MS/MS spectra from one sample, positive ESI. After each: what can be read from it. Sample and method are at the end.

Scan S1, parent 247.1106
[72.0809, 100] <C4H10N+>;
[70.0653, 98] <C4H8N+>;
[118.0860, 80] <C5H12NO2+>;
[84.0444, 37] <C4H6NO+>;
[184.0966, 27] <C9H14NO3+ (loss of CH5NS)>;
[130.0498, 19] <C5H8NO3+>;
[230.1012, 15];
[247.1098, 11] <precursor>;
[156.1018, 6] <C8H14NO2+ (loss of C2H5NOS)>;
[84.0809, 5] <C5H10N+>;
[85.0285, 3];
[146.1176, 3];
[86.0965, 3];
[55.0547, 3];
[136.0757, 2]
Best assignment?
Likely formula C10H18N2O3S ([M+H]+, ion C10H19N2O3S+). Class: Carboxylic acids and derivatives. Estimated probability 0.72. tR 0.4 min.
Structure candidates for C10H18N2O3S [M+H]+, most likely first: Prolyl-Methionine, CSCCC(NC(=O)C1CCCN1)C(=O)O: 43% | not listed: 57%

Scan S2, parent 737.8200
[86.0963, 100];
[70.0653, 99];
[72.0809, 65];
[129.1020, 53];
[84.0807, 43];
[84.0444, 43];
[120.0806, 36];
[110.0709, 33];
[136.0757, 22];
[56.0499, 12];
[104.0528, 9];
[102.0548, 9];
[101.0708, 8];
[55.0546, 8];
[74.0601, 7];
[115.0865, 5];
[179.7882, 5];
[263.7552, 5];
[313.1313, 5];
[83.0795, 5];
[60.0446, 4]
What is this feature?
By mass alone: 136.0757 C8H10NO+, 129.1020 C6H13N2O+, 120.0806 C8H10N+, 110.0709 C5H8N3+, 102.0548 C4H8NO2+, 101.0708 C4H9N2O+, 86.0963 C5H12N+, 84.0807 C5H10N+, 84.0444 C4H6NO+, 74.0601 C3H8NO+, 72.0809 C4H10N+, 70.0653 C4H8N+, 56.0499 C3H6N+, 55.0546 C4H7+. Often a marker: 136.0757 (tyrosine immonium), 120.0806 (phenylalanine immonium), 110.0709 (histidine immonium); isomers are possible. tR 4.1 min.

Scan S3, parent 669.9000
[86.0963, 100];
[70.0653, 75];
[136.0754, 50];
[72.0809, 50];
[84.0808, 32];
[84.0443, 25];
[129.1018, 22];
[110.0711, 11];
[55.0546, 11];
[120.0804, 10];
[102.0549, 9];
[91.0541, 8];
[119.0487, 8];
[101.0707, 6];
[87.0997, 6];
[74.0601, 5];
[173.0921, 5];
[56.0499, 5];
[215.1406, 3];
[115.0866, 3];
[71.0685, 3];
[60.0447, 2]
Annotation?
By mass alone: 136.0754 C8H10NO+, 129.1018 C6H13N2O+, 120.0804 C8H10N+, 110.0711 C5H8N3+, 102.0549 C4H8NO2+, 101.0707 C4H9N2O+, 91.0541 C7H7+, 86.0963 C5H12N+, 84.0808 C5H10N+, 84.0443 C4H6NO+, 74.0601 C3H8NO+, 72.0809 C4H10N+, 70.0653 C4H8N+, 55.0546 C4H7+. Often a marker: 136.0754 (tyrosine immonium), 86.0963 (leucine or isoleucine immonium), 84.0808 (lysine or pipecolate immonium); isomers are possible. tR 4.4 min.

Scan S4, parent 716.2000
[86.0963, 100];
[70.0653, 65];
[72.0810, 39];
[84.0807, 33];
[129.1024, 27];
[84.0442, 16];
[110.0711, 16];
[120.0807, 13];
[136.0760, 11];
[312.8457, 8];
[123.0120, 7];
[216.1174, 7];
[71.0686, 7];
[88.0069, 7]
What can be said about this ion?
By mass alone: 136.0760 C8H10NO+, 129.1024 C6H13N2O+, 120.0807 C8H10N+, 110.0711 C5H8N3+, 86.0963 C5H12N+, 84.0807 C5H10N+, 84.0442 C4H6NO+, 72.0810 C4H10N+, 70.0653 C4H8N+. Often a marker: 110.0711 (histidine immonium), 86.0963 (leucine or isoleucine immonium), 84.0807 (lysine or pipecolate immonium); isomers are possible. tR 5.3 min.

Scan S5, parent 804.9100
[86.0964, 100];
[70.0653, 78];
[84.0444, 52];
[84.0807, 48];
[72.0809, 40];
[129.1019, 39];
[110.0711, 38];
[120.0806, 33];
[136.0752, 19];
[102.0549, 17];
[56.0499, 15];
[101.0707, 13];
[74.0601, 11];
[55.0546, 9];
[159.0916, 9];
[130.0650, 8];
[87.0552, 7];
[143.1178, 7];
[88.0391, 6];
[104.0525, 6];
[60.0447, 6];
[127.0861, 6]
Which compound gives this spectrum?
By mass alone: 159.0916 C10H11N2+, 143.1178 C7H15N2O+, 136.0752 C8H10NO+, 130.0650 C9H8N+, 129.1019 C6H13N2O+, 127.0861 C6H11N2O+, 120.0806 C8H10N+, 110.0711 C5H8N3+, 102.0549 C4H8NO2+, 101.0707 C4H9N2O+, 88.0391 C3H6NO2+, 87.0552 C3H7N2O+, 86.0964 C5H12N+, 84.0807 C5H10N+, 84.0444 C4H6NO+, 74.0601 C3H8NO+, 72.0809 C4H10N+, 70.0653 C4H8N+, 60.0447 C2H6NO+, 56.0499 C3H6N+, 55.0546 C4H7+. Often a marker: 136.0752 (tyrosine immonium), 120.0806 (phenylalanine immonium), 110.0711 (histidine immonium); isomers are possible. tR 4.6 min.

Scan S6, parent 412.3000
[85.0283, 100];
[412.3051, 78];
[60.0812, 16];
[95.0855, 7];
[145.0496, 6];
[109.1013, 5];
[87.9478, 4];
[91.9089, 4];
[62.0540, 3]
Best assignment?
By mass alone: 145.0496 C6H9O4+, 95.0855 C7H11+, 85.0283 C4H5O2+, 60.0812 C3H10N+. Often a marker: 85.0283 (the acylcarnitine marker); isomers are possible. tR 5.3 min.

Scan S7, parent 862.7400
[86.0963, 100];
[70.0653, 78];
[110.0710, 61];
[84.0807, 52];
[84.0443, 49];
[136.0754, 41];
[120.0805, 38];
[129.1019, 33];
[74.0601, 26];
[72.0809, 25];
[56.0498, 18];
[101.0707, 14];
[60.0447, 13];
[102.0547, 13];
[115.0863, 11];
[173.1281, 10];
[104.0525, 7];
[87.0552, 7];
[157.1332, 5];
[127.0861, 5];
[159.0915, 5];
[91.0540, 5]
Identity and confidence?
By mass alone: 173.1281 C8H17N2O2+, 159.0915 C10H11N2+, 157.1332 C8H17N2O+, 136.0754 C8H10NO+, 129.1019 C6H13N2O+, 127.0861 C6H11N2O+, 120.0805 C8H10N+, 115.0863 C5H11N2O+, 110.0710 C5H8N3+, 102.0547 C4H8NO2+, 101.0707 C4H9N2O+, 91.0540 C7H7+, 87.0552 C3H7N2O+, 86.0963 C5H12N+, 84.0807 C5H10N+, 84.0443 C4H6NO+, 74.0601 C3H8NO+, 72.0809 C4H10N+, 70.0653 C4H8N+, 60.0447 C2H6NO+, 56.0498 C3H6N+. Often a marker: 136.0754 (tyrosine immonium), 120.0805 (phenylalanine immonium), 110.0710 (histidine immonium); isomers are possible. tR 4.6 min.

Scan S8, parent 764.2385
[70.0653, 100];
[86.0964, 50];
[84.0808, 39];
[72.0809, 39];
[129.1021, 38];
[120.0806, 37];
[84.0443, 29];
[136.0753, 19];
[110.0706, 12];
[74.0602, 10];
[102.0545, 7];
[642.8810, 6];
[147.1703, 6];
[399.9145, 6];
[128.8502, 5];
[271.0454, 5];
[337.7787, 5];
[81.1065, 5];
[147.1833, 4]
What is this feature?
By mass alone: 136.0753 C8H10NO+, 129.1021 C6H13N2O+, 120.0806 C8H10N+, 110.0706 C5H8N3+, 102.0545 C4H8NO2+, 86.0964 C5H12N+, 84.0808 C5H10N+, 84.0443 C4H6NO+, 74.0602 C3H8NO+, 72.0809 C4H10N+, 70.0653 C4H8N+. Often a marker: 136.0753 (tyrosine immonium), 120.0806 (phenylalanine immonium), 86.0964 (leucine or isoleucine immonium); isomers are possible. tR 3.9 min.

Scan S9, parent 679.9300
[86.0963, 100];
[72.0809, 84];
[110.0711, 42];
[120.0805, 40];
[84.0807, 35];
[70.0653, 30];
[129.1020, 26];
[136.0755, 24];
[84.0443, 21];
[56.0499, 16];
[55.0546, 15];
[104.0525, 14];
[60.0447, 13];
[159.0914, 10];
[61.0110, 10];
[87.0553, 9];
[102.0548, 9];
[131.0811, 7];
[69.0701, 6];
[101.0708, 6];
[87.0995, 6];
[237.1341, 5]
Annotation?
By mass alone: 159.0914 C10H11N2+, 136.0755 C8H10NO+, 131.0811 C5H11N2O2+, 129.1020 C6H13N2O+, 120.0805 C8H10N+, 110.0711 C5H8N3+, 102.0548 C4H8NO2+, 101.0708 C4H9N2O+, 87.0553 C3H7N2O+, 86.0963 C5H12N+, 84.0807 C5H10N+, 84.0443 C4H6NO+, 72.0809 C4H10N+, 70.0653 C4H8N+, 69.0701 C5H9+, 60.0447 C2H6NO+, 56.0499 C3H6N+, 55.0546 C4H7+. Often a marker: 136.0755 (tyrosine immonium), 120.0805 (phenylalanine immonium), 110.0711 (histidine immonium); isomers are possible. tR 4.7 min.

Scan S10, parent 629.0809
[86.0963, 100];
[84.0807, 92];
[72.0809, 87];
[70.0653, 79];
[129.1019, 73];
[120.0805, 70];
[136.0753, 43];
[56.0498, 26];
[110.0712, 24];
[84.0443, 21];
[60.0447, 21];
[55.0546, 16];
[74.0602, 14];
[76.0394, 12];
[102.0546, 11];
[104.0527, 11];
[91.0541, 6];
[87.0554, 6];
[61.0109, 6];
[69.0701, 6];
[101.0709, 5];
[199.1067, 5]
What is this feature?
By mass alone: 136.0753 C8H10NO+, 129.1019 C6H13N2O+, 120.0805 C8H10N+, 110.0712 C5H8N3+, 102.0546 C4H8NO2+, 101.0709 C4H9N2O+, 91.0541 C7H7+, 87.0554 C3H7N2O+, 86.0963 C5H12N+, 84.0807 C5H10N+, 84.0443 C4H6NO+, 76.0394 C2H6NO2+, 74.0602 C3H8NO+, 72.0809 C4H10N+, 70.0653 C4H8N+, 69.0701 C5H9+, 60.0447 C2H6NO+, 56.0498 C3H6N+, 55.0546 C4H7+. Often a marker: 136.0753 (tyrosine immonium), 120.0805 (phenylalanine immonium), 110.0712 (histidine immonium); isomers are possible. tR 4.4 min.

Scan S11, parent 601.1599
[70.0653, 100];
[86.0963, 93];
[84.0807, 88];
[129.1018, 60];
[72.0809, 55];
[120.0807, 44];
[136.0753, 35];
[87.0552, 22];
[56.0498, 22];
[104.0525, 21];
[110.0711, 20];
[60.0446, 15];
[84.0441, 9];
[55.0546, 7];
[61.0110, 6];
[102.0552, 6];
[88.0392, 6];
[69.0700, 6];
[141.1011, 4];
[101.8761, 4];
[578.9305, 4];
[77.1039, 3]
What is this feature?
By mass alone: 136.0753 C8H10NO+, 129.1018 C6H13N2O+, 120.0807 C8H10N+, 110.0711 C5H8N3+, 102.0552 C4H8NO2+, 88.0392 C3H6NO2+, 87.0552 C3H7N2O+, 86.0963 C5H12N+, 84.0807 C5H10N+, 84.0441 C4H6NO+, 72.0809 C4H10N+, 70.0653 C4H8N+, 69.0700 C5H9+, 60.0446 C2H6NO+, 56.0498 C3H6N+, 55.0546 C4H7+. Often a marker: 136.0753 (tyrosine immonium), 120.0807 (phenylalanine immonium), 110.0711 (histidine immonium); isomers are possible. tR 4.4 min.

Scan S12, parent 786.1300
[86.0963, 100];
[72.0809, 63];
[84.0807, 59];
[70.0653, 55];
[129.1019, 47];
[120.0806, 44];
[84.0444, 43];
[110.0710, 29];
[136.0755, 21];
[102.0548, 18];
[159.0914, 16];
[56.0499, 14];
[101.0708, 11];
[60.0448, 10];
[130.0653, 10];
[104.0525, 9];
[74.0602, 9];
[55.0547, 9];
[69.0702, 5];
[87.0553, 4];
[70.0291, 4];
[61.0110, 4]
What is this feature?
By mass alone: 159.0914 C10H11N2+, 136.0755 C8H10NO+, 130.0653 C9H8N+, 129.1019 C6H13N2O+, 120.0806 C8H10N+, 110.0710 C5H8N3+, 102.0548 C4H8NO2+, 101.0708 C4H9N2O+, 86.0963 C5H12N+, 84.0807 C5H10N+, 84.0444 C4H6NO+, 74.0602 C3H8NO+, 72.0809 C4H10N+, 70.0653 C4H8N+, 60.0448 C2H6NO+, 56.0499 C3H6N+, 55.0547 C4H7+. Often a marker: 159.0914 (tryptophan immonium), 136.0755 (tyrosine immonium), 120.0806 (phenylalanine immonium); isomers are possible. tR 4.8 min.

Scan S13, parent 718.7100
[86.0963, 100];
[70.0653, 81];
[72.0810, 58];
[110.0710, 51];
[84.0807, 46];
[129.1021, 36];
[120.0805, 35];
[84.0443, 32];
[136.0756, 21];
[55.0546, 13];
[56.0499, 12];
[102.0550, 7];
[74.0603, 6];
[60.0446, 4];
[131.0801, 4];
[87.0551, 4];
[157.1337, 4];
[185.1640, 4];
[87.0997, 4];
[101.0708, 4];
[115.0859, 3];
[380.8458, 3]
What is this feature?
By mass alone: 136.0756 C8H10NO+, 129.1021 C6H13N2O+, 120.0805 C8H10N+, 110.0710 C5H8N3+, 102.0550 C4H8NO2+, 86.0963 C5H12N+, 84.0807 C5H10N+, 84.0443 C4H6NO+, 74.0603 C3H8NO+, 72.0810 C4H10N+, 70.0653 C4H8N+, 56.0499 C3H6N+, 55.0546 C4H7+. Often a marker: 136.0756 (tyrosine immonium), 120.0805 (phenylalanine immonium), 110.0710 (histidine immonium); isomers are possible. tR 4.5 min.

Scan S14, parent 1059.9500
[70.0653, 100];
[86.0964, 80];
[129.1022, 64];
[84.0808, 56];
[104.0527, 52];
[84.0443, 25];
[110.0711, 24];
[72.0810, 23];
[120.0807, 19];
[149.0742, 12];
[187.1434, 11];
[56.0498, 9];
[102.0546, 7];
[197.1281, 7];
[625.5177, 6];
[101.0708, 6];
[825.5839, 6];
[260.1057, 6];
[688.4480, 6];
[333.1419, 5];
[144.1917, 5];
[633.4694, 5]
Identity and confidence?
By mass alone: 129.1022 C6H13N2O+, 120.0807 C8H10N+, 110.0711 C5H8N3+, 102.0546 C4H8NO2+, 101.0708 C4H9N2O+, 86.0964 C5H12N+, 84.0808 C5H10N+, 84.0443 C4H6NO+, 72.0810 C4H10N+, 70.0653 C4H8N+, 56.0498 C3H6N+. Often a marker: 120.0807 (phenylalanine immonium), 110.0711 (histidine immonium), 86.0964 (leucine or isoleucine immonium); isomers are possible. tR 3.8 min.

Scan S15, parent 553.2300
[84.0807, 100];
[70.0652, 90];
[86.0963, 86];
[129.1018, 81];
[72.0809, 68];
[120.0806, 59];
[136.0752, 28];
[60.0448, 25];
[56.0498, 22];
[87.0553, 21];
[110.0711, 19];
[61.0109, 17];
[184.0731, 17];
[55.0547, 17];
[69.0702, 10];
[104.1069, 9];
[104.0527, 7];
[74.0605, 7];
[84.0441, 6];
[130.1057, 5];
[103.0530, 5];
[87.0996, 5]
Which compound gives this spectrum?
By mass alone: 136.0752 C8H10NO+, 129.1018 C6H13N2O+, 120.0806 C8H10N+, 110.0711 C5H8N3+, 104.1069 C5H14NO+, 87.0553 C3H7N2O+, 86.0963 C5H12N+, 84.0807 C5H10N+, 84.0441 C4H6NO+, 72.0809 C4H10N+, 70.0652 C4H8N+, 69.0702 C5H9+, 60.0448 C2H6NO+, 56.0498 C3H6N+, 55.0547 C4H7+. Often a marker: 136.0752 (tyrosine immonium), 120.0806 (phenylalanine immonium), 110.0711 (histidine immonium); isomers are possible. tR 4.3 min.

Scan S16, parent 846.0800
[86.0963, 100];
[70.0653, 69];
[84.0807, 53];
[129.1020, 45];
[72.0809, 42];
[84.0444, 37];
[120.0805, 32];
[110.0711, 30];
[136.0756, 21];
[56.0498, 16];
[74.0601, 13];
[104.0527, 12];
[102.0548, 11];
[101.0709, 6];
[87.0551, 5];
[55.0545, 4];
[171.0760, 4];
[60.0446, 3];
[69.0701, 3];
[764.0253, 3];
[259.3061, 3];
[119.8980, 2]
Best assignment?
By mass alone: 136.0756 C8H10NO+, 129.1020 C6H13N2O+, 120.0805 C8H10N+, 110.0711 C5H8N3+, 102.0548 C4H8NO2+, 101.0709 C4H9N2O+, 86.0963 C5H12N+, 84.0807 C5H10N+, 84.0444 C4H6NO+, 74.0601 C3H8NO+, 72.0809 C4H10N+, 70.0653 C4H8N+, 56.0498 C3H6N+. Often a marker: 136.0756 (tyrosine immonium), 120.0805 (phenylalanine immonium), 110.0711 (histidine immonium); isomers are possible. tR 4.6 min.

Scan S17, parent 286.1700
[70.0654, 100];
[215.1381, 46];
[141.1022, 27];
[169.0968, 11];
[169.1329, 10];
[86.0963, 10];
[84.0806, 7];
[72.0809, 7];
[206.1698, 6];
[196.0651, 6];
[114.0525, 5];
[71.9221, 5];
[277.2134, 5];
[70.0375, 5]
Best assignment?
By mass alone: 141.1022 C7H13N2O+, 86.0963 C5H12N+, 84.0806 C5H10N+, 72.0809 C4H10N+, 70.0654 C4H8N+. Often a marker: 70.0654 (proline immonium); isomers are possible. tR 0.5 min.

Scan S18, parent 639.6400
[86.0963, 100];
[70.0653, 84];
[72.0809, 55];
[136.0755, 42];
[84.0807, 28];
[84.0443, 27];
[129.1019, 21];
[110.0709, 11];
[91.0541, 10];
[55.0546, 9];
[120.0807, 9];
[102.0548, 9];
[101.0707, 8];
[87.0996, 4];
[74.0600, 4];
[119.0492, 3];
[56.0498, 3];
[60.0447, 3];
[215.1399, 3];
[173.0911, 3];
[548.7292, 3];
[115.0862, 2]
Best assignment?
By mass alone: 136.0755 C8H10NO+, 129.1019 C6H13N2O+, 120.0807 C8H10N+, 110.0709 C5H8N3+, 102.0548 C4H8NO2+, 101.0707 C4H9N2O+, 91.0541 C7H7+, 86.0963 C5H12N+, 84.0807 C5H10N+, 84.0443 C4H6NO+, 72.0809 C4H10N+, 70.0653 C4H8N+, 55.0546 C4H7+. Often a marker: 136.0755 (tyrosine immonium), 86.0963 (leucine or isoleucine immonium), 84.0807 (lysine or pipecolate immonium); isomers are possible. Ranked ion formulas (unconfirmed): C40H83N2O3+ 0.20. tR 4.5 min.

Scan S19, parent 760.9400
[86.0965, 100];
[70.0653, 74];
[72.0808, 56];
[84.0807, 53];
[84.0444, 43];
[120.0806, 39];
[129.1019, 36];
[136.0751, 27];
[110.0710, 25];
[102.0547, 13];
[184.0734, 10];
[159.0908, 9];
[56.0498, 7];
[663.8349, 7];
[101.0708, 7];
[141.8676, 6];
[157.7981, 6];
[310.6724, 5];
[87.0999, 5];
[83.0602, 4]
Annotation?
By mass alone: 159.0908 C10H11N2+, 136.0751 C8H10NO+, 129.1019 C6H13N2O+, 120.0806 C8H10N+, 110.0710 C5H8N3+, 102.0547 C4H8NO2+, 101.0708 C4H9N2O+, 86.0965 C5H12N+, 84.0807 C5H10N+, 84.0444 C4H6NO+, 72.0808 C4H10N+, 70.0653 C4H8N+, 56.0498 C3H6N+. Often a marker: 136.0751 (tyrosine immonium), 120.0806 (phenylalanine immonium), 110.0710 (histidine immonium); isomers are possible. tR 5.3 min.

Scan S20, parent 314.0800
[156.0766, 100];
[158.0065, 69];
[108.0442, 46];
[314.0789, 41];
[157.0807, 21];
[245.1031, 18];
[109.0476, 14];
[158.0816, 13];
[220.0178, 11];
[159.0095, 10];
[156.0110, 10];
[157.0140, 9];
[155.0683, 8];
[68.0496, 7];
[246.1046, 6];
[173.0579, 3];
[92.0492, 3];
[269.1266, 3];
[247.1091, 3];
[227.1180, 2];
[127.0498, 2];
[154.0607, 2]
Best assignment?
By mass alone: 156.0766 C6H10N3O2+, 108.0442 C6H6NO+, 68.0496 C4H6N+. tR 3.6 min.

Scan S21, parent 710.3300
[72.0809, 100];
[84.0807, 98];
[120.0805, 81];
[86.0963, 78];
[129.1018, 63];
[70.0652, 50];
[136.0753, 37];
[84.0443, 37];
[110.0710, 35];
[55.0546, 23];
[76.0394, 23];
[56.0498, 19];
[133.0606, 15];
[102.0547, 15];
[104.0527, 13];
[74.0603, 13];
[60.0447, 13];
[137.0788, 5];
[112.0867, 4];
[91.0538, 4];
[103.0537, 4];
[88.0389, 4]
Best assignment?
By mass alone: 136.0753 C8H10NO+, 129.1018 C6H13N2O+, 120.0805 C8H10N+, 110.0710 C5H8N3+, 102.0547 C4H8NO2+, 86.0963 C5H12N+, 84.0807 C5H10N+, 84.0443 C4H6NO+, 76.0394 C2H6NO2+, 74.0603 C3H8NO+, 72.0809 C4H10N+, 70.0652 C4H8N+, 60.0447 C2H6NO+, 56.0498 C3H6N+, 55.0546 C4H7+. Often a marker: 136.0753 (tyrosine immonium), 120.0805 (phenylalanine immonium), 110.0710 (histidine immonium); isomers are possible. Ranked ion formulas (unconfirmed): C30H52N3O16+ 0.22. tR 4.4 min.

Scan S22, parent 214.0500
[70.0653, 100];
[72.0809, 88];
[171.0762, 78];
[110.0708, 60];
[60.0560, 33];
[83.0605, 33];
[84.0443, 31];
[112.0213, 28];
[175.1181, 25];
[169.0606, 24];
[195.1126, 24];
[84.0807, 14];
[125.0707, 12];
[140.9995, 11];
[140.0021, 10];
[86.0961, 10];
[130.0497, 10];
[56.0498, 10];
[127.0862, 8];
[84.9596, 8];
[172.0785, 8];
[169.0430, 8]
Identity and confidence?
By mass alone: 125.0707 C6H9N2O+, 110.0708 C5H8N3+, 83.0605 C4H7N2+, 56.0498 C3H6N+. Often a marker: 110.0708 (histidine immonium); isomers are possible. tR 0.3 min.

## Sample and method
Organism: Mus musculus
MS platform: Q Exactive
Preparation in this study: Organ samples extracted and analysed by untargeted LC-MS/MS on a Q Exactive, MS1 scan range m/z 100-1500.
Sex: female
Material: spleen
Dataset: ABX 3D Mouse Plates 22-28
Tags: 3DMouse
MassIVE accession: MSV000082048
